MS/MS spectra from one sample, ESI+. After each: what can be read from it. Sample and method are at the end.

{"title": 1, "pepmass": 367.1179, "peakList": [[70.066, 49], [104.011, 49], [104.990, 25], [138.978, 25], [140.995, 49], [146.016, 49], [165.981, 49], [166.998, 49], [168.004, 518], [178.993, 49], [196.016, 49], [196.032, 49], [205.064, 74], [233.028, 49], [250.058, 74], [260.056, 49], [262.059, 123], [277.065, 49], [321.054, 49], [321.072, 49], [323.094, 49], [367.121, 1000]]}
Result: [M+H-H2O]+ of C14H20N6O5S; a weak lead is S-adenosylhomocysteine, Nc1ncnc2c1ncn2C1OC(CSCCC(N)C(=O)O)C(O)C1O or something close to it. This ion alone may not settle the call. Confidence 0.52. RT = 393 s.
Peak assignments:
70.066 C4H8N+
205.064 C7H13N2O3S+
323.094 C12H15N6O3S+
367.121 C14H19N6O4S+ precursor

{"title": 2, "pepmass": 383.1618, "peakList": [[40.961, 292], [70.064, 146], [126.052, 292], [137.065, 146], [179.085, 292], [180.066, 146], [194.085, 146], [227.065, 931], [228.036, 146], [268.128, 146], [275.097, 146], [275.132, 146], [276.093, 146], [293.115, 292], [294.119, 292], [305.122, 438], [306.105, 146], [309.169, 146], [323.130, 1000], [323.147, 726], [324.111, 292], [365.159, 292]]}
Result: C13H24N6NaO6+; most likely C13H24N6O6 as [M+Na]+. No structure assigned. This ion alone may not settle the call. Confidence 0.86. RT = 391 s.
Peak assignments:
70.064 C4H8N+
180.066 C9H10NO3+
228.036 C6H6N5O5+
275.132 C8H20N4NaO5+
306.105 C12H17N3NaO5+
309.169 C13H21N6O3+
323.130 C12H20N4NaO5+
323.147 C13H19N6O4+

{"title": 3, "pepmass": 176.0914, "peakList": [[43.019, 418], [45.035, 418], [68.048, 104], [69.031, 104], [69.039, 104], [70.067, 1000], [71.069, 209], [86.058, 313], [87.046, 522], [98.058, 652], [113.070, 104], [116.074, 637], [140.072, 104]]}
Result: Tentative composition C7H14NO4+. This spectrum alone may not be enough to confirm it. Some main peaks are unassigned, so the spectrum may be mixed. RT = 395 s

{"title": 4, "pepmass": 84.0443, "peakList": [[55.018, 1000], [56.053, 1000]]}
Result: Tentative composition C4H6NO+. This scan alone may not settle the call. Confidence 0.76. RT = 396 s.
Peak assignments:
55.018 C3H3O+

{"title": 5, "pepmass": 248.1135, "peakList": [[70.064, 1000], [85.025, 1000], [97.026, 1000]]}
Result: Ion formula C10H18NO6+; adduct and structure open. This scan alone may not settle the call. Some main peaks are unassigned, so the spectrum may be mixed. RT = 401 s

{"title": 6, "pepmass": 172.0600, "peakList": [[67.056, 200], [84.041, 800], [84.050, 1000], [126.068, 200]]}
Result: Ion formula C7H10NO4+; adduct and structure open. This scan alone may not settle the call. Some main peaks are unassigned, so the spectrum may be mixed. RT = 395 s

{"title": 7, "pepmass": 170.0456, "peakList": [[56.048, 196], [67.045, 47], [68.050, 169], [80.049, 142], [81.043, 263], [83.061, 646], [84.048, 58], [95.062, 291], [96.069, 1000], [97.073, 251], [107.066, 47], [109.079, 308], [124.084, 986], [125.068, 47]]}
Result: Small ions: 80.049 C5H6N+, 68.050 C4H6N+, 56.048 C3H6N+. The spectrum may be mixed. RT = 399 s

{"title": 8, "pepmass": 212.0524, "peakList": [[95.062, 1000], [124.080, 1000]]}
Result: Ion formula C7H11NNaO5+; adduct and structure open. This ion alone may not settle the call. Some main peaks are unassigned, so the spectrum may be mixed. RT = 395 s

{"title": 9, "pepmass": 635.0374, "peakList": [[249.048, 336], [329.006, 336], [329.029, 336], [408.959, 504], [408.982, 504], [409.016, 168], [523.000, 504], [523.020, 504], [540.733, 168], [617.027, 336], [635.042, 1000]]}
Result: Tentatively O=c1ccn(C2OC3COP(=O)(O)OC4C(COP(=O)(O)OC3C2O)OC(n2ccc(=O)[nH]c2=O)C4O)c(=O)[nH]1 (C18H22N4O16P2, [M+Na]+). Confidence 0.69. RT = 397 s.
Chance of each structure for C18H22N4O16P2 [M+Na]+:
O=c1ccn(C2OC3COP(=O)(O)OC4C(COP(=O)(O)OC3C2O)OC(n2ccc(=O)[nH]c2=O)C4O)c(=O)[nH]1 (0.69)
other (0.31)
Peak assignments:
617.027 C18H20N4NaO15P2+
635.042 C18H22N4NaO16P2+ precursor

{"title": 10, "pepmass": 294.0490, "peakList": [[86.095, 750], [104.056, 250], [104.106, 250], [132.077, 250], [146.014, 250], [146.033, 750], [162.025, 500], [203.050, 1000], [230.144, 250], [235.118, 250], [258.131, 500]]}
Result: Tentative composition C8H18KNO6P+. This ion alone may not settle the call. Some main peaks are unassigned, so the spectrum may be mixed. RT = 396 s

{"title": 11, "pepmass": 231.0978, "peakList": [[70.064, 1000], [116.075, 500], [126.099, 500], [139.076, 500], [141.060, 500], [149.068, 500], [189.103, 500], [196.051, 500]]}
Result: Tentative composition C9H15N2O5+. This scan alone may not settle the call. RT = 399 s

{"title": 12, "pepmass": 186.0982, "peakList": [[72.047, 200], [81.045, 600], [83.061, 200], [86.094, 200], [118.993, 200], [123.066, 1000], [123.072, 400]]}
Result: Small ions: 83.061 C4H7N2+, 81.045 C4H5N2+. RT = 394 s

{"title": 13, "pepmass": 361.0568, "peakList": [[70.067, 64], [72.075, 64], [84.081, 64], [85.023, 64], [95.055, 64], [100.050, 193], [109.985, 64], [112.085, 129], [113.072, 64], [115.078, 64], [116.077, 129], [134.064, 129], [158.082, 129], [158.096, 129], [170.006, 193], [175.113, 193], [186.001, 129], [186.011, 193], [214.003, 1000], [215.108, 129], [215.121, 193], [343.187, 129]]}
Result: Small ions: 158.096 C11H12N+, 113.072 C5H9N2O+, 84.081 C5H10N+. The spectrum may be mixed. RT = 400 s

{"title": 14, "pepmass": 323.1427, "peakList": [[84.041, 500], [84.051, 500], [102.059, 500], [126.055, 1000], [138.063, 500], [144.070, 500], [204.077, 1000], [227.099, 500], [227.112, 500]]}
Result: Ion formula C12H23N2O8+; adduct and structure open. This scan alone may not settle the call. RT = 395 s

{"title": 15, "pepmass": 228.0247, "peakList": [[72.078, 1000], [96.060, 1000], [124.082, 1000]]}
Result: Tentative composition C7H6N3O6+. Some main peaks are unassigned, so the spectrum may be mixed. RT = 395 s

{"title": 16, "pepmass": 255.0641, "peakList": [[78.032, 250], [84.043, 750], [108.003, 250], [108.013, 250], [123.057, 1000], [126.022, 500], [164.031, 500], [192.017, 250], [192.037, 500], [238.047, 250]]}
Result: Tentative composition C7H15N2O6S+. Likely class: Carboxylic acids and derivatives. Confidence 0.77. RT = 395 s.
Peak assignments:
84.043 C4H6NO+
126.022 C2H8NO3S+

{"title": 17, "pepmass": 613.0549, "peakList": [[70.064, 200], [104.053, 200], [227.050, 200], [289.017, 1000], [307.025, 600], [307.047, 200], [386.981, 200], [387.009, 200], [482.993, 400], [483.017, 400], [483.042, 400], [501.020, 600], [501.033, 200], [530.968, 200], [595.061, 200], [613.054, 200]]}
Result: Ion formula C18H23N4O16P2+; adduct and structure open. Likely class: Pyrimidine nucleotides. This scan alone may not settle the call. Confidence 0.96. RT = 397 s.
Peak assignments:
70.064 C4H8N+
613.054 C18H23N4O16P2+ precursor

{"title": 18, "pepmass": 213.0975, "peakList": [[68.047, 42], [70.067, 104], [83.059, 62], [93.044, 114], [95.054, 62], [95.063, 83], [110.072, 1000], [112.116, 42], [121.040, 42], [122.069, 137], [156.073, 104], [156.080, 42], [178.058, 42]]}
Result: Likely Gly-his, NCC(=O)NC(Cc1cnc[nH]1)C(=O)O or a close isomer (C8H12N4O3, [M+H]+). Likely class: Carboxylic acids and derivatives. Confidence 0.75. RT = 399 s.
Chance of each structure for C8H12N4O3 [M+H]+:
Gly-his, NCC(=O)NC(Cc1cnc[nH]1)C(=O)O (0.75)
other (0.25)
Peak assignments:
83.059 C4H7N2+
93.044 C5H5N2+
110.072 C5H8N3+
121.040 C6H5N2O+

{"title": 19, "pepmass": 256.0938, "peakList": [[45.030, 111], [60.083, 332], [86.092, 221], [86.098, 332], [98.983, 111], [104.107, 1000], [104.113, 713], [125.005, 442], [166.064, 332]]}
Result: Ion formula C8H19NO6P+; adduct and structure open. Some main peaks are unassigned, so the spectrum may be mixed. RT = 399 s

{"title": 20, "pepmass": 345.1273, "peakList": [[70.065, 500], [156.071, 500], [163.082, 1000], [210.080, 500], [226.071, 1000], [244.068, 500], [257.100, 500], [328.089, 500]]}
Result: C12H22N2NaO8+; most likely C12H22N2O8 as [M+Na]+. No structure assigned. This ion alone may not settle the call. Confidence 0.78. RT = 396 s.
Peak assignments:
70.065 C4H8N+
226.071 C10H12NO5+

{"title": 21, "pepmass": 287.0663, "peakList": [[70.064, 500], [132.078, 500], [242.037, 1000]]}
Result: C9H16N2NaO5S+; most likely C9H16N2O5S as [M+Na]+. No structure assigned. This ion alone may not settle the call. Confidence 0.72. RT = 396 s.
Peak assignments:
70.064 C4H8N+
132.078 C7H11NNa+

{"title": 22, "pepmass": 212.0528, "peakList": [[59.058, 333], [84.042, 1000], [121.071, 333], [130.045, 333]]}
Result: Tentative composition C7H11NNaO5+. Confidence 0.51. RT = 395 s.
Chance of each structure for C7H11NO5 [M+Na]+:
N-acetyl-dl-glutamic acid, CC(=O)NC(CCC(=O)O)C(=O)O (0.27)
other (0.73)
Peak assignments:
84.042 C2H7NNaO+

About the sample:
Sample origin: Homo sapiens
MS platform: ABI Sciex 6600 TripleTOF
Strain: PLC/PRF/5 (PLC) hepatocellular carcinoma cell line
Genotype: circLARP2 knockout
Material: Cultured cells
Sample: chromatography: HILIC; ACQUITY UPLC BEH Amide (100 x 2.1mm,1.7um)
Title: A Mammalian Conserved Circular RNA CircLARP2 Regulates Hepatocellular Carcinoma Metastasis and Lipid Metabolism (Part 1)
